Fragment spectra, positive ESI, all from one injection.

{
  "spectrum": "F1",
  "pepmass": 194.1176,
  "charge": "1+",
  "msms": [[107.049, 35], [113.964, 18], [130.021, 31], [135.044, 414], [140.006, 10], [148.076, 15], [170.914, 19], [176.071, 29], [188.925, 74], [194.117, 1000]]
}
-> Ion formula C11H16NO2+; adduct and structure open. A better scan would help confirm this. Estimated probability 0.98. It comes off at 30 s.
Annotated peaks: m/z 194.117 C11H16NO2+ (precursor); m/z 135.044 C8H7O2+; m/z 107.049 C7H7O+

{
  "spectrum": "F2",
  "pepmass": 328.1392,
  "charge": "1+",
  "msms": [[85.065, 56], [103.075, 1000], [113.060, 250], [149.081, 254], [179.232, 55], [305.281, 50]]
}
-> Candidate ion formulas, none certain: C15H22NO7+ (83% of fragment height). If C15H22NO7+: assigned ions: 149.081 C6H13O4+, 113.060 C6H9O2+, 103.075 C5H11O2+, 85.065 C5H9O+. It comes off at 46 s.

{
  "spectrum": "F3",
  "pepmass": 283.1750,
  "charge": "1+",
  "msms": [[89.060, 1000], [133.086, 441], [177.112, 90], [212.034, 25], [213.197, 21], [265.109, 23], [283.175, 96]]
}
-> Likely Hexaethylene glycol, OCCOCCOCCOCCOCCOCCO (C12H26O7, [M+H]+). Estimated probability 0.83. It comes off at 93 s.
Candidates for C12H26O7 [M+H]+, with the chance of each: Hexaethylene glycol, OCCOCCOCCOCCOCCOCCO, p=0.83; other, p=0.17
Annotated peaks: m/z 283.175 C12H27O7+ (precursor); m/z 177.112 C8H17O4+ (piece *CCOCCOCCOCCO); m/z 133.086 C6H13O3+ (piece *CCOCCOCCO); m/z 89.060 C4H9O2+ (piece *CCOCCO)

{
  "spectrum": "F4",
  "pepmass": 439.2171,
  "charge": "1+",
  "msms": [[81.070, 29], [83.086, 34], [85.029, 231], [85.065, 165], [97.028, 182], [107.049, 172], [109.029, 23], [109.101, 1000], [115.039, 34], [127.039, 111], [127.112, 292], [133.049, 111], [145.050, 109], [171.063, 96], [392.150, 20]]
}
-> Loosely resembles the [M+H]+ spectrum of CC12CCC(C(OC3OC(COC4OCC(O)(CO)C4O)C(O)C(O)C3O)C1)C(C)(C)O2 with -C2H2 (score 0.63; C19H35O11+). Candidate ion formulas, none certain: C19H35O11+ (86% of fragment height). The first would be C19H34O11 as [M+H]+. If C19H35O11+: assigned ions: 145.050 C6H9O4+, 133.049 C5H9O4+, 127.112 C8H15O+, 127.039 C6H7O3+, 109.101 C8H13+, 107.049 C7H7O+, 97.028 C5H5O2+, 85.065 C5H9O+, 85.029 C4H5O2+. It comes off at 113 s.

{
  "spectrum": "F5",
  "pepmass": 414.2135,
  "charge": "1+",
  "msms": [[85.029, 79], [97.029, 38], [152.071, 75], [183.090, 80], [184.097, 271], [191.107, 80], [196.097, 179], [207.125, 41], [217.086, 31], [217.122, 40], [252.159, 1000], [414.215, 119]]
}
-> Candidate ion formulas, none certain: C20H32NO8+ (95% of fragment height). The first would be C20H28O8 as [M+NH4]+. If C20H32NO8+: fragments: 252.159 C14H22NO3+, 196.097 C10H14NO3+, 191.107 C12H15O2+, 184.097 C9H14NO3+, 152.071 C8H10NO2+, 85.029 C4H5O2+. Losses from the precursor: C6H10O5 to 252.159. It comes off at 161 s.

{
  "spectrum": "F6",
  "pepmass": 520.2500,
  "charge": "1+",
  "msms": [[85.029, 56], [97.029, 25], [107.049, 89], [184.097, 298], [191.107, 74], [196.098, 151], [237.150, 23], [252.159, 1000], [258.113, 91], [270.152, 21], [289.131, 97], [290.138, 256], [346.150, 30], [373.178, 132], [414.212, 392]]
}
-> Small ions: 107.049 C7H7O+, 85.029 C4H5O2+. It comes off at 170 s.

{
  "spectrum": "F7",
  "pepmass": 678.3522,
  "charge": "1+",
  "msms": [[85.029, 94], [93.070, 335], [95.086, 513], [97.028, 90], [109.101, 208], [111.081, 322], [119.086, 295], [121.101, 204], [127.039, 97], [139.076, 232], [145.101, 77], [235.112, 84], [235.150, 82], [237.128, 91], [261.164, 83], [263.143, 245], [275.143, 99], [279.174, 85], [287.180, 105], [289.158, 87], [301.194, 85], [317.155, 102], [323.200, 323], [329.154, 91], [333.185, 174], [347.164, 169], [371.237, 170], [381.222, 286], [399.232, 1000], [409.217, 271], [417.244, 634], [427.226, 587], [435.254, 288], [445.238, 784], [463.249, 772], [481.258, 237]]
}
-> Small ions: 145.101 C11H13+, 127.039 C6H7O3+, 121.101 C9H13+, 119.086 C9H11+, 111.081 C7H11O+, 109.101 C8H13+, 95.086 C7H11+, 93.070 C7H9+, 85.029 C4H5O2+. It comes off at 187 s.

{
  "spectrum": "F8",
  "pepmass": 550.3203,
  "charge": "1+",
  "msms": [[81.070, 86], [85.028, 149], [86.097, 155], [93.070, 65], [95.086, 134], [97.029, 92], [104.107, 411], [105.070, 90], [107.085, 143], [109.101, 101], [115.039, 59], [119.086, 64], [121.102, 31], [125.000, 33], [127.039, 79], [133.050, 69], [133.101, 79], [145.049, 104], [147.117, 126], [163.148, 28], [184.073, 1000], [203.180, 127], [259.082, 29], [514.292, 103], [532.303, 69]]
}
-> Candidate ion formulas, none certain: C30H48NO6S+ (92% of fragment height). Small ions: 147.117 C11H15+, 133.101 C10H13+, 127.039 C6H7O3+, 119.086 C9H11+, 115.039 C5H7O3+, 109.101 C8H13+, 107.085 C8H11+, 105.070 C8H9+, 104.107 C5H14NO+, 97.029 C5H5O2+, 95.086 C7H11+, 93.070 C7H9+, 86.097 C5H12N+, 85.028 C4H5O2+, 81.070 C6H9+. It comes off at 196 s.

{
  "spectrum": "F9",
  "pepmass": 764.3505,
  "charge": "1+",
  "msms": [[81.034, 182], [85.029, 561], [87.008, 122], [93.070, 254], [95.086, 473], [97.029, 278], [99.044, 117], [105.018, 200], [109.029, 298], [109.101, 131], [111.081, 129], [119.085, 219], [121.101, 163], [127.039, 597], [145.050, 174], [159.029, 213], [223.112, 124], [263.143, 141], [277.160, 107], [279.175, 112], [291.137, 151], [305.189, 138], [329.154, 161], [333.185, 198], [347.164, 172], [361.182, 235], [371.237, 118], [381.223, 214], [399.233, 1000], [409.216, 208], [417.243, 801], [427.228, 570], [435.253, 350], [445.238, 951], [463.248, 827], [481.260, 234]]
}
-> Small ions: 121.101 C9H13+, 119.085 C9H11+, 111.081 C7H11O+, 109.101 C8H13+, 109.029 C6H5O2+, 105.018 C3H5O4+, 99.044 C5H7O2+, 97.029 C5H5O2+, 95.086 C7H11+, 93.070 C7H9+, 87.008 C3H3O3+, 85.029 C4H5O2+, 81.034 C5H5O+. It comes off at 197 s.

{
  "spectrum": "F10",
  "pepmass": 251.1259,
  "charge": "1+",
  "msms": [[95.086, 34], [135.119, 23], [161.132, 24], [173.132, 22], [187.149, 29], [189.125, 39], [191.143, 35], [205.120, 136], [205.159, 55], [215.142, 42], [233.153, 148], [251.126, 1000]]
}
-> C12H20NaO4+; most likely C12H20O4 as [M+Na]+. No structure assigned. It comes off at 199 s.

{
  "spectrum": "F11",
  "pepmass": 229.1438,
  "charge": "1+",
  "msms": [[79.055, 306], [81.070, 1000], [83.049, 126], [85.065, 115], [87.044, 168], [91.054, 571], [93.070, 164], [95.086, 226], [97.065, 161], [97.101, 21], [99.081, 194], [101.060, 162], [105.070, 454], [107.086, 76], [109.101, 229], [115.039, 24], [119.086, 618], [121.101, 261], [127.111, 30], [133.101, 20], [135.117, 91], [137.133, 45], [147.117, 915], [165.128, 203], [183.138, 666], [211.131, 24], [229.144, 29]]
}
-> Probably FA 12:2;O2, C12H20O4, as [M+H]+. Estimated probability 0.79. It comes off at 199 s.
Annotated peaks: m/z 229.144 C12H21O4+ (precursor); m/z 183.138 C11H19O2+; m/z 165.128 C11H17O+; m/z 147.117 C11H15+; m/z 137.133 C10H17+; m/z 135.117 C10H15+; m/z 121.101 C9H13+; m/z 119.086 C9H11+; m/z 109.101 C8H13+; m/z 107.086 C8H11+; m/z 105.070 C8H9+; m/z 101.060 C5H9O2+; m/z 99.081 C6H11O+; m/z 97.065 C6H9O+; m/z 95.086 C7H11+; m/z 93.070 C7H9+; m/z 91.054 C7H7+; m/z 87.044 C4H7O2+; m/z 85.065 C5H9O+; m/z 83.049 C5H7O+; m/z 81.070 C6H9+; m/z 79.055 C6H7+

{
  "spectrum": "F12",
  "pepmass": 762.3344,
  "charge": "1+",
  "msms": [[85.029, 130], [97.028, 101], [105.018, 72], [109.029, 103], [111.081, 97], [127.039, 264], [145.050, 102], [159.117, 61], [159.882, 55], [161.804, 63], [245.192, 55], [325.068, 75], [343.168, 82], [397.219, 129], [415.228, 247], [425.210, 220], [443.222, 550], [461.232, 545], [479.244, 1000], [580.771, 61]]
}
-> Small ions: 159.117 C12H15+, 111.081 C7H11O+, 109.029 C6H5O2+, 105.018 C3H5O4+, 97.028 C5H5O2+, 85.029 C4H5O2+. It comes off at 227 s.

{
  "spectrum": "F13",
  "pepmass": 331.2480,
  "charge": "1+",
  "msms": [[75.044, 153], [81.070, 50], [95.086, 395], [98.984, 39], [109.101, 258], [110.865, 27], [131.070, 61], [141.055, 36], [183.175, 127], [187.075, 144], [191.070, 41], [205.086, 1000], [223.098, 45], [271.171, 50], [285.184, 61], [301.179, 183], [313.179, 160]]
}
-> Ion formula probably C18H35O5+. Another ion of the same compound would help confirm this. It comes off at 300 s.

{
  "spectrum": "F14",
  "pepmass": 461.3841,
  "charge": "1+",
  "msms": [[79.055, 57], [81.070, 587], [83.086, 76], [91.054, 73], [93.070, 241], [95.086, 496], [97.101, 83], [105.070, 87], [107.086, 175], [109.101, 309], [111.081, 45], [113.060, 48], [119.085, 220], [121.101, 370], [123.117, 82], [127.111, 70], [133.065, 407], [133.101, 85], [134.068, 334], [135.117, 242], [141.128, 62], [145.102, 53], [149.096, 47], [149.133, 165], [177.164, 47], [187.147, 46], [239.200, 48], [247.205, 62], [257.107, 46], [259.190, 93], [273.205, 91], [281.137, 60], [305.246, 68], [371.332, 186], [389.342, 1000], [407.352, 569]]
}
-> C26H53O6+; most likely C26H52O6 as [M+H]+. No structure assigned. Estimated probability 0.89. It comes off at 301 s.
Candidates for C26H52O6 [M+H]+, with the chance of each: 2,16,17,21-tetrahydroxyhexacosanoic acid, CCCCCC(O)CCCC(O)C(O)CCCCCCCCCCCCCC(O)C(=O)O, p=0.11; [1,2,2,3,3-pentakis(hydroxymethyl)cycloicosyl]methanol, OCC1(CO)CCCCCCCCCCCCCCCCCC(CO)(CO)C1(CO)CO, p=0.03; other, p=0.86
Annotated peaks: m/z 407.352 C26H47O3+; m/z 389.342 C26H45O2+; m/z 371.332 C26H43O+; m/z 273.205 C15H29O4+; m/z 259.190 C14H27O4+; m/z 247.205 C17H27O+; m/z 239.200 C15H27O2+; m/z 187.147 C14H19+; m/z 177.164 C13H21+; m/z 149.133 C11H17+; m/z 149.096 C10H13O+; m/z 141.128 C9H17O+; m/z 135.117 C10H15+; m/z 133.101 C10H13+; m/z 133.065 C9H9O+; m/z 127.111 C8H15O+; m/z 123.117 C9H15+; m/z 121.101 C9H13+; m/z 119.085 C9H11+; m/z 113.060 C6H9O2+; m/z 111.081 C7H11O+; m/z 109.101 C8H13+; m/z 107.086 C8H11+; m/z 105.070 C8H9+; m/z 97.101 C7H13+; m/z 95.086 C7H11+; m/z 93.070 C7H9+; m/z 91.054 C7H7+; m/z 83.086 C6H11+; m/z 81.070 C6H9+; m/z 79.055 C6H7+

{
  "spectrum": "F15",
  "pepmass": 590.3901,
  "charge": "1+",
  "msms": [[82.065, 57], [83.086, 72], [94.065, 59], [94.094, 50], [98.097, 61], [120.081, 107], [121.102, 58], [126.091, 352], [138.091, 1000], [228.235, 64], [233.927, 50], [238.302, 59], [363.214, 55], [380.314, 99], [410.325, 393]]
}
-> Candidate ion formulas, none certain: C30H56NO10+ (72% of fragment height). If C30H56NO10+: main product ions: 410.325 C24H44NO4+, 121.102 C9H13+, 83.086 C6H11+. Losses from the precursor: C6H12O6 to 410.325. It comes off at 303 s.

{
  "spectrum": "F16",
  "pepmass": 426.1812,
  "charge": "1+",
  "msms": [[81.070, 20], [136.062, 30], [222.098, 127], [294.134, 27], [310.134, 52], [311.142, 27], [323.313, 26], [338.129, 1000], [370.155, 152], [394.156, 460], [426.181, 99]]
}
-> Ion formula probably C26H24N3O3+. Estimated probability 0.70. It comes off at 313 s.
Annotated peaks: m/z 426.181 C26H24N3O3+ (precursor); m/z 394.156 C25H20N3O2+; m/z 370.155 C23H20N3O2+; m/z 338.129 C22H16N3O+; m/z 310.134 C21H16N3+

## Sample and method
Sample origin: Cucumis melo
Acquired on: q-exactive
This injection: treatment: seed bacterization with Bacillus subtilis 3610; material: root; time: 45 days plant
Study: Bacterized plants 2 - control and 3610
